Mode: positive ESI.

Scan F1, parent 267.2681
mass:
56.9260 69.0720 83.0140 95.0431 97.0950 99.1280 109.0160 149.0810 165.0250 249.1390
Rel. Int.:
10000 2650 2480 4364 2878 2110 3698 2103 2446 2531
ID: Unassigned. Retention 1254 s.

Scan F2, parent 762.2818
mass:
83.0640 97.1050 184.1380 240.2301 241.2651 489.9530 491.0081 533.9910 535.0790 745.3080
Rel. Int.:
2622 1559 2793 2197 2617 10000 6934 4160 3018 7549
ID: Best ion formula, uncertain: C33H48NO19+. This scan alone may not settle the call. Much of the strong signal is not assigned to this ion. Retention 1255 s.

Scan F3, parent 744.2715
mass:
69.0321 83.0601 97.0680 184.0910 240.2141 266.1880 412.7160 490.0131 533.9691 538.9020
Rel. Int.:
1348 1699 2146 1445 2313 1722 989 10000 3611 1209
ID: Best ion formula, uncertain: C33H46NO18+. This scan alone may not settle the call. Retention 1255 s.

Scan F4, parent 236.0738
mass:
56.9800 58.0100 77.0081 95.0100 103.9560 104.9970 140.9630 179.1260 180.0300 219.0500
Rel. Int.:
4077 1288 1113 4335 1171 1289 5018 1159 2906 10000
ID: Best ion formula, uncertain: C12H14NO2S+. Retention 1257 s.

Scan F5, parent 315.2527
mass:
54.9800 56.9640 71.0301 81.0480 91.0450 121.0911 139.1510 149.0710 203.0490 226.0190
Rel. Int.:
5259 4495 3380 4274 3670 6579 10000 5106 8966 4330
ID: Best ion formula, uncertain: C18H35O4+. Much of the strong signal is not assigned to this ion. Retention 1259 s.

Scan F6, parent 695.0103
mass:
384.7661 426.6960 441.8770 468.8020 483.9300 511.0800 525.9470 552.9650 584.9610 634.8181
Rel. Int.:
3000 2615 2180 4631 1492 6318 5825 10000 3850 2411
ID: Reads as inorganic or metal-containing ion. Estimated probability 0.65. Retention 1260 s.

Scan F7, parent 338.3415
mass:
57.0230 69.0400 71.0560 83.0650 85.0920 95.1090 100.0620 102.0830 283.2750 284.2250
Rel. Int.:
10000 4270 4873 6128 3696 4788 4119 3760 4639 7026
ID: Unknown. Retention 1260 s.

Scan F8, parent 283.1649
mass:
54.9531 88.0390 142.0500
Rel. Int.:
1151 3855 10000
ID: Best ion formula, uncertain: C14H23N2O4+. This scan alone may not settle the call. Estimated probability 0.73. Retention 1260 s.
Ranked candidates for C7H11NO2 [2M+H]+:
1-morpholin-4-ylprop-2-en-1-one, C=CC(=O)N1CCOCC1 (0.24)
something else (0.76)
Peak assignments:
88.0390 = C3H6NO2+
142.0500 = C6H8NO3+

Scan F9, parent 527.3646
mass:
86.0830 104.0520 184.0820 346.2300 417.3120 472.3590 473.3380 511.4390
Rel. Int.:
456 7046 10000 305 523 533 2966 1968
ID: Best ion formula, uncertain: C33H52O3P+. This scan alone may not settle the call. Much of the strong signal is not assigned to this ion. Retention 1260 s.

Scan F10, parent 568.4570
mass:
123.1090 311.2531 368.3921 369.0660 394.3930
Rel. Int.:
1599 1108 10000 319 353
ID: Best ion formula, uncertain: C33H62NO6+. This scan alone may not settle the call. Retention 1263 s.

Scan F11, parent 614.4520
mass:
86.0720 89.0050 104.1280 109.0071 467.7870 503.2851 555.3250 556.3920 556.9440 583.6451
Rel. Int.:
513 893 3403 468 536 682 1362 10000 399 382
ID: Composition C32H66NNaO6P+; not identified further. This scan alone may not settle the call. Much of the strong signal is not assigned to this ion. Retention 1263 s.

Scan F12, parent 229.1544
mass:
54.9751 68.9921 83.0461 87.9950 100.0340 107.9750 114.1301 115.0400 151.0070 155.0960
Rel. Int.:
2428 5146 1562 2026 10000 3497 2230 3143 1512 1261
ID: Best ion formula, uncertain: C11H21N2O3+. This scan alone may not settle the call. Retention 1267 s.

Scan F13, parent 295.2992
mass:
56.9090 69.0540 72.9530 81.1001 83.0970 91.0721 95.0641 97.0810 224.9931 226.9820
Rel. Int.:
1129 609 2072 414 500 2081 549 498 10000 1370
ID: Best ion formula, uncertain: C20H39O+. This scan alone may not settle the call. Much of the strong signal is not assigned to this ion. Retention 1270 s.

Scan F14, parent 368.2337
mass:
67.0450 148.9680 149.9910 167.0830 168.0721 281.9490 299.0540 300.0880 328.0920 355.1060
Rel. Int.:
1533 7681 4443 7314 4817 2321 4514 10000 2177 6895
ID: Reads as siloxane background ion. This scan alone may not settle the call. Estimated probability 0.93. Retention 1271 s.

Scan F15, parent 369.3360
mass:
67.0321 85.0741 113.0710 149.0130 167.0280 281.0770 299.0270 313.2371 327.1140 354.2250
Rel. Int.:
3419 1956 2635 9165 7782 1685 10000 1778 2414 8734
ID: Reads as siloxane background ion. This scan alone may not settle the call. Estimated probability 0.93. Retention 1271 s.

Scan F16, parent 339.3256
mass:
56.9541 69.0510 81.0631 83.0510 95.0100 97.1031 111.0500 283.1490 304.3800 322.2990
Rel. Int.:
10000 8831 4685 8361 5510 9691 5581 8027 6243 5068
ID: Best ion formula, uncertain: C22H43O2+. This scan alone may not settle the call. Much of the strong signal is not assigned to this ion. Retention 1272 s.

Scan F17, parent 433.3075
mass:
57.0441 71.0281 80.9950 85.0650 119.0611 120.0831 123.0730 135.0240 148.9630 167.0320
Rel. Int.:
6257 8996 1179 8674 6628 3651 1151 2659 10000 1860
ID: Best ion formula, uncertain: C28H42NaO2+. This ion alone may not settle the call. Retention 1273 s.

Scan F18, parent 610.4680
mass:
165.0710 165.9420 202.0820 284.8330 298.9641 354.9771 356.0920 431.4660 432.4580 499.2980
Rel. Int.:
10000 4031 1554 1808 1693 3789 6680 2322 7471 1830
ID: Best ion formula, uncertain: C35H64NO7+. This scan alone may not settle the call. Retention 1276 s.

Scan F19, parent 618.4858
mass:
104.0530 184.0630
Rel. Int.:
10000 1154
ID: Best ion formula, uncertain: C34H69NO6P+. This scan alone may not settle the call. Much of the strong signal is not assigned to this ion. Retention 1276 s.

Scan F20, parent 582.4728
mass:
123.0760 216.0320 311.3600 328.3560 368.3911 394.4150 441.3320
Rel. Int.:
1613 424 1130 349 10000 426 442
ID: Composition C34H64NO6+; not identified further. This scan alone may not settle the call. Retention 1277 s.

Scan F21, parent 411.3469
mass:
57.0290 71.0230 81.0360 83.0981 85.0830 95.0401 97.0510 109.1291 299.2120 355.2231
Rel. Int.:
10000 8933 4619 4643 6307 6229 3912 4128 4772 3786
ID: Composition C25H47O4+; not identified further. This scan alone may not settle the call. Much of the strong signal is not assigned to this ion. Retention 1277 s.

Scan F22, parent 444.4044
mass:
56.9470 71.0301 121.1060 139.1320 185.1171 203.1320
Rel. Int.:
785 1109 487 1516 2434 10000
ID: Best ion formula, uncertain: C26H54NO4+. Retention 1280 s.

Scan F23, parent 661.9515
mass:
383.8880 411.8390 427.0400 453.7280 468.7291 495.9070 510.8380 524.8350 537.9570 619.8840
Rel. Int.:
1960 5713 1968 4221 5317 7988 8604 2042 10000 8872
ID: Reads as inorganic or metal-containing ion. Estimated probability 0.65. Retention 1280 s.

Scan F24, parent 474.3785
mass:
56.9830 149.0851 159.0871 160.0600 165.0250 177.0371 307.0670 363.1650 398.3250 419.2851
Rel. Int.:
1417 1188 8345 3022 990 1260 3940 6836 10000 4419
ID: Best ion formula, uncertain: C26H52NO6+. Much of the strong signal is not assigned to this ion. Retention 1280 s.

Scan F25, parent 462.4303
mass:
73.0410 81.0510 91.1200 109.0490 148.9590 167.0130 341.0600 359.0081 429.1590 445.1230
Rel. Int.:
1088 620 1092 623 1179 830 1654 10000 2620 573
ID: Best ion formula, uncertain: C30H56NO2+. This scan alone may not settle the call. Much of the strong signal is not assigned to this ion. Retention 1280 s.

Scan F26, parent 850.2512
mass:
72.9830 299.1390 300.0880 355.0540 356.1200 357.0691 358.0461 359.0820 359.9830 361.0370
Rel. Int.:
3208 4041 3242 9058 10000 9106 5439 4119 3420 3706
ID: Reads as siloxane background ion. This scan alone may not settle the call. Estimated probability 0.93. Retention 1282 s.

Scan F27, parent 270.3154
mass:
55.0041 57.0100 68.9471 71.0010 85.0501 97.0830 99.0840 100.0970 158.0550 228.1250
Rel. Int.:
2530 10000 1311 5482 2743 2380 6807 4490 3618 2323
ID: Best ion formula, uncertain: C18H40N+. Much of the strong signal is not assigned to this ion. Retention 1287 s.

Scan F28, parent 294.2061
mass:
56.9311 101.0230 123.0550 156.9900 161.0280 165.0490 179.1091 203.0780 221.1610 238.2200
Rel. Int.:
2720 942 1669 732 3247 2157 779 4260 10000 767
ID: Best ion formula, uncertain: C17H28NO3+. This scan alone may not settle the call. Much of the strong signal is not assigned to this ion. Retention 1290 s.

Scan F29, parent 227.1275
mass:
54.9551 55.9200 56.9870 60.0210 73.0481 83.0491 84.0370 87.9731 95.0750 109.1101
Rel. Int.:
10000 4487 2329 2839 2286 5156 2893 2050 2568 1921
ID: Best ion formula, uncertain: C12H19O4+. This scan alone may not settle the call. Much of the strong signal is not assigned to this ion. Retention 1290 s.

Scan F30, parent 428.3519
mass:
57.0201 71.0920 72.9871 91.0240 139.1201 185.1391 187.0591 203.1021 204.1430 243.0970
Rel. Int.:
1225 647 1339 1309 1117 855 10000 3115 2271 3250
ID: Composition C28H46NO2+; not identified further. This scan alone may not settle the call. Much of the strong signal is not assigned to this ion. Retention 1294 s.

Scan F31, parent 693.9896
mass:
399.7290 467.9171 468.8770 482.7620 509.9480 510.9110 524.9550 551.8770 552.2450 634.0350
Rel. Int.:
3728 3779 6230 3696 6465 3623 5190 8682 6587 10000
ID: Reads as inorganic or metal-containing ion. Estimated probability 0.65. Retention 1295 s.

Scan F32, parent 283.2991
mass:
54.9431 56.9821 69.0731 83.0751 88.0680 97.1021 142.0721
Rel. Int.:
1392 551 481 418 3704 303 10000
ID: Best ion formula, uncertain: C19H39O+. This scan alone may not settle the call. Much of the strong signal is not assigned to this ion. Retention 1295 s.

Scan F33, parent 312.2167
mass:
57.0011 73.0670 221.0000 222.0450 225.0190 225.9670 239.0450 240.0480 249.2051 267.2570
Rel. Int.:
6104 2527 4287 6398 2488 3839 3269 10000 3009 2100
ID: Best ion formula, uncertain: C17H30NO4+. Much of the strong signal is not assigned to this ion. Retention 1296 s.

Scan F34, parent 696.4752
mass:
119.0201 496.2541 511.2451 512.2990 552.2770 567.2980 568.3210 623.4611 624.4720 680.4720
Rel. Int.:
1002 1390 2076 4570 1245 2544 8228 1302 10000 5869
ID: Best ion formula, uncertain: C42H67NO5P+. This ion alone may not settle the call. Retention 1297 s.

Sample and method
Organism: Homo sapiens
Acquired on: Orbitrap Eclipse
Material: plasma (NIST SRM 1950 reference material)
Method: MS/MS in quadrupole linear ion trap
Project: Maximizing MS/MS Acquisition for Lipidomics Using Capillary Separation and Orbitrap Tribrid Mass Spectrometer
Tags: lipidomics, nanoLC, tribrid instrument
MassIVE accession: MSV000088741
